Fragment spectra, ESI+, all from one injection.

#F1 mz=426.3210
strong (>30%): 408.3823 138.1278 [C9H16N+]
medium (5-30%): 57.0706 [C4H9+] 184.0731 101.0602 [C5H9O2+] 89.0599 299.7798 71.0859 [C5H11+]
Interpretation: Best ion formula, uncertain: C24H44NO5+. A better scan would help confirm this. (p = 0.73). Elutes at 576 s.
Ranked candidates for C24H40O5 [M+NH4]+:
  Muricholic acid, CC(CCC(=O)O)C1CCC2C3C(O)C(O)C4CC(O)CCC4(C)C3CCC12C 0.21
  none of these 0.79

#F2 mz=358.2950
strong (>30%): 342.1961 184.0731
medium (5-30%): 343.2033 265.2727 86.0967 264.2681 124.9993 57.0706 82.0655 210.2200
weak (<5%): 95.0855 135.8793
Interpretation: Low-mass fragments fit 86.0967 C5H12N+, 82.0655 C5H8N+, 57.0706 C4H9+. Elutes at 576 s.

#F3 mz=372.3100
strong (>30%): 283.2625 [C18H35O2+ loss of C3H7NO2] 356.2121
medium (5-30%): 344.1753 57.0705 [C4H9+] 73.0289 [C3H5O2+] 71.0862 [C5H11+] 133.0857 184.0737 89.0601 81.0702 [C6H9+]
weak (<5%): 83.0862 [C6H11+] 357.2176 85.0755 135.0149 177.1120 61.9600
Interpretation: Best ion formula, uncertain: C21H42NO4+. A better scan would help confirm this. (p = 0.70). Elutes at 576 s.

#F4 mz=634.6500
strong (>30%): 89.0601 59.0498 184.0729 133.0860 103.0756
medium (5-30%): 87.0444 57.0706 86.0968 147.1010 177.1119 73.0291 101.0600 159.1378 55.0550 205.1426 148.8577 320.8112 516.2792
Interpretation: Low-mass fragments fit 89.0601 C4H9O2+, 87.0444 C4H7O2+, 86.0968 C5H12N+, 73.0291 C3H5O2+, 59.0498 C3H7O+, 57.0706 C4H9+, 55.0550 C4H7+. Elutes at 576 s.

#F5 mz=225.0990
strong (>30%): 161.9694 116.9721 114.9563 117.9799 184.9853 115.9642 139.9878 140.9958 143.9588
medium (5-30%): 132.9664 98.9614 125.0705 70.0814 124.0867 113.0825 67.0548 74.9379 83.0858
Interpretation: Reads as inorganic or metal-containing ion. A better scan would help confirm this. (p = 0.78). Elutes at 577 s.

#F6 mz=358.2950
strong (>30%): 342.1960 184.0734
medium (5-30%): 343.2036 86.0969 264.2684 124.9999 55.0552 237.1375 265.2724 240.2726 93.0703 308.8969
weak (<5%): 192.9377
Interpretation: Low-mass fragments fit 93.0703 C7H9+, 86.0969 C5H12N+, 55.0552 C4H7+. Elutes at 577 s.

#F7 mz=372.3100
strong (>30%): 283.2627 [C18H35O2+ loss of C3H7NO2] 356.2130
medium (5-30%): 57.0707 [C4H9+] 344.1760 73.0289 [C3H5O2+] 89.0601 184.0740 95.0859 [C7H11+] 71.0861 [C5H11+] 69.0703 [C5H9+]
weak (<5%): 357.2158 81.0701 [C6H9+] 103.0980 174.1316 133.0852
Interpretation: Best ion formula, uncertain: C21H42NO4+. A better scan would help confirm this. (p = 0.70). Elutes at 577 s.

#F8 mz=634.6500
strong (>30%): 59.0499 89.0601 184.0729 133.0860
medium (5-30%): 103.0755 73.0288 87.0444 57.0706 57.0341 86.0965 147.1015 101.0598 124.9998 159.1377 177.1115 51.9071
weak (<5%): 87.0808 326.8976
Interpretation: Low-mass fragments fit 89.0601 C4H9O2+, 87.0444 C4H7O2+, 86.0965 C5H12N+, 73.0288 C3H5O2+, 59.0499 C3H7O+, 57.0706 C4H9+, 57.0341 C3H5O+. Elutes at 578 s.

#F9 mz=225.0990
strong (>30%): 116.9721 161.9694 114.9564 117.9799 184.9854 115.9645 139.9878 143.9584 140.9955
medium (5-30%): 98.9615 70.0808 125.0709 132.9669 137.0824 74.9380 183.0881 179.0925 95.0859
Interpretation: Reads as inorganic or metal-containing ion. A better scan would help confirm this. (p = 0.78). Elutes at 578 s.

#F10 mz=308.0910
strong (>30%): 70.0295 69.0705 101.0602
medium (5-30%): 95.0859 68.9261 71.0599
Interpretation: Low-mass fragments fit 95.0859 C7H11+, 71.0599 C3H7N2+, 70.0295 C3H4NO+, 69.0705 C5H9+. Candidate ion formulas, none certain: C10H18N3O6S+, score 0.22. Elutes at 578 s.

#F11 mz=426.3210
strong (>30%): 408.3838 57.0706 [C4H9+] 67.0546 [C5H7+] 184.1331 [C10H18NO2+] 197.2384 242.2846 [C16H36N+] 101.0600 [C5H9O2+] 372.4043
Interpretation: Best ion formula, uncertain: C24H44NO5+. A better scan would help confirm this. (p = 0.73). Elutes at 578 s.
Ranked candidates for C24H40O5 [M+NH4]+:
  Muricholic acid, CC(CCC(=O)O)C1CCC2C3C(O)C(O)C4CC(O)CCC4(C)C3CCC12C 0.21
  none of these 0.79

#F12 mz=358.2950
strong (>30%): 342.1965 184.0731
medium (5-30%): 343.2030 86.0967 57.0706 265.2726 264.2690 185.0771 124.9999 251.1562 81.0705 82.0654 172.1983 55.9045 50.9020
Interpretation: Low-mass fragments fit 86.0967 C5H12N+, 82.0654 C5H8N+, 81.0705 C6H9+, 57.0706 C4H9+. Elutes at 578 s.

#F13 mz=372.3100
strong (>30%): 283.2628 [C18H35O2+ loss of C3H7NO2] 356.2110
medium (5-30%): 57.0705 [C4H9+] 89.0600 344.1750 73.0288 [C3H5O2+] 327.1992 81.0702 [C6H9+] 71.0861 [C5H11+] 95.0860 [C7H11+] 55.0548 [C4H7+]
Interpretation: Best ion formula, uncertain: C21H42NO4+. A better scan would help confirm this. (p = 0.70). Elutes at 578 s.

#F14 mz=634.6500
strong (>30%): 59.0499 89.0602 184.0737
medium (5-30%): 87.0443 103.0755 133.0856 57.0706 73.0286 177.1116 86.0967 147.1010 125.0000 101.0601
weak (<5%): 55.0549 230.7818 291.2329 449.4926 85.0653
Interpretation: Low-mass fragments fit 89.0602 C4H9O2+, 87.0443 C4H7O2+, 86.0967 C5H12N+, 73.0286 C3H5O2+, 59.0499 C3H7O+, 57.0706 C4H9+. Elutes at 579 s.

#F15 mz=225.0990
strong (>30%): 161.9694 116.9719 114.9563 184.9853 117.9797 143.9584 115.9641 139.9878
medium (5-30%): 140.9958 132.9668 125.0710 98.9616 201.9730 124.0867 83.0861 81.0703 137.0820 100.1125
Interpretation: Reads as inorganic or metal-containing ion. A better scan would help confirm this. (p = 0.78). Elutes at 579 s.

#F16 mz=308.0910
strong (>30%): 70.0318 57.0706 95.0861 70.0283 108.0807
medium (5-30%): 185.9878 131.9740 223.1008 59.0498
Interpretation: Low-mass fragments fit 95.0861 C7H11+, 70.0283 C3H4NO+, 59.0498 C3H7O+, 57.0706 C4H9+. Elutes at 579 s.

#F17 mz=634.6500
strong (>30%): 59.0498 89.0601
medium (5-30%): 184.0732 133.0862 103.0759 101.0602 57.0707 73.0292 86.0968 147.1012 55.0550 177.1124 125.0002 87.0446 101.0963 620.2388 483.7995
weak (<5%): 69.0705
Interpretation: Low-mass fragments fit 89.0601 C4H9O2+, 87.0446 C4H7O2+, 86.0968 C5H12N+, 73.0292 C3H5O2+, 59.0498 C3H7O+, 57.0707 C4H9+, 55.0550 C4H7+. Elutes at 580 s.

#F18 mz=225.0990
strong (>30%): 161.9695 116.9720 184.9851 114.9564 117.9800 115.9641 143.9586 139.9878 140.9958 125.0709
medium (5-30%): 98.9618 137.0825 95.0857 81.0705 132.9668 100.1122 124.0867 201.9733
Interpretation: Reads as inorganic or metal-containing ion. A better scan would help confirm this. (p = 0.78). Elutes at 580 s.

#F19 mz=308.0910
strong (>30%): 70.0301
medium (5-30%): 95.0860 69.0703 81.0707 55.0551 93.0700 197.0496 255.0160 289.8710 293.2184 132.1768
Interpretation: Candidate ion formulas, none certain: C18H14NO4+, score 0.52; C10H18N3O6S+, score 0.18. If C18H14NO4+: fragments: 70.0301 C3H4NO+, 55.0551 C4H7+. Elutes at 580 s.

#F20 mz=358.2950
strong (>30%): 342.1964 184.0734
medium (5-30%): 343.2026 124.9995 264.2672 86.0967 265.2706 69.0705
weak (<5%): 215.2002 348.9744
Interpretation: Low-mass fragments fit 86.0967 C5H12N+, 69.0705 C5H9+. Elutes at 581 s.

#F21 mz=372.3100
strong (>30%): 283.2630 [C18H35O2+ loss of C3H7NO2] 356.2118
medium (5-30%): 73.0290 [C3H5O2+] 344.1756 57.0706 [C4H9+] 89.0601 184.0732 81.0705 [C6H9+] 133.0865 67.0549 [C5H7+] 95.0854 [C7H11+]
weak (<5%): 68.0633 97.1013 [C7H13+] 71.0860 [C5H11+] 83.0856 [C6H11+]
Interpretation: Best ion formula, uncertain: C21H42NO4+. A better scan would help confirm this. (p = 0.70). Elutes at 581 s.

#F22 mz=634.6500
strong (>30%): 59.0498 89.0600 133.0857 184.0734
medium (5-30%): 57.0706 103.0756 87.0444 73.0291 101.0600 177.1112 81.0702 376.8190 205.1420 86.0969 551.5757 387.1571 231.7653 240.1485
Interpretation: Low-mass fragments fit 89.0600 C4H9O2+, 87.0444 C4H7O2+, 86.0969 C5H12N+, 81.0702 C6H9+, 73.0291 C3H5O2+, 59.0498 C3H7O+, 57.0706 C4H9+. Elutes at 581 s.

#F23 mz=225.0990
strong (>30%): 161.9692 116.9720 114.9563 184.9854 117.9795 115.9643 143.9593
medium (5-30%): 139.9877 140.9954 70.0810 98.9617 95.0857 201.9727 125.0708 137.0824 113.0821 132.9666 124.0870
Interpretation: Reads as inorganic or metal-containing ion. A better scan would help confirm this. (p = 0.78). Elutes at 581 s.

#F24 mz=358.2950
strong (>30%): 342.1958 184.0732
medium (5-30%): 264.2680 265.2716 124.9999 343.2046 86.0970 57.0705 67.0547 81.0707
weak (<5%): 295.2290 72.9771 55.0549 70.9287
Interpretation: Low-mass fragments fit 86.0970 C5H12N+, 81.0707 C6H9+, 67.0547 C5H7+, 57.0705 C4H9+. Elutes at 582 s.

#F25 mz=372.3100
strong (>30%): 283.2625 [C18H35O2+ loss of C3H7NO2] 356.2122
medium (5-30%): 344.1754 73.0289 [C3H5O2+] 57.0707 [C4H9+] 89.0601 81.0704 [C6H9+] 327.1984
weak (<5%): 83.0860 [C6H11+] 211.8521 179.2067 95.0855 [C7H11+] 67.0550 55.0550 133.0854 71.0860
Interpretation: Best ion formula, uncertain: C21H42NO4+. A better scan would help confirm this. (p = 0.70). Elutes at 582 s.

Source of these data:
Sample origin: Papio
Instrument: Q Exactive
Study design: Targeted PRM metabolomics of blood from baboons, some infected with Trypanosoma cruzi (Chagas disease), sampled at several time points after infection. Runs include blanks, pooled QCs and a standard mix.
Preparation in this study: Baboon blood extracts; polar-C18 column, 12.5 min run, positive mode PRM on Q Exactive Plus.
Material: blood
Method: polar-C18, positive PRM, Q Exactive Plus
Data set: Massive UTEP BB Pos PRM 04192019
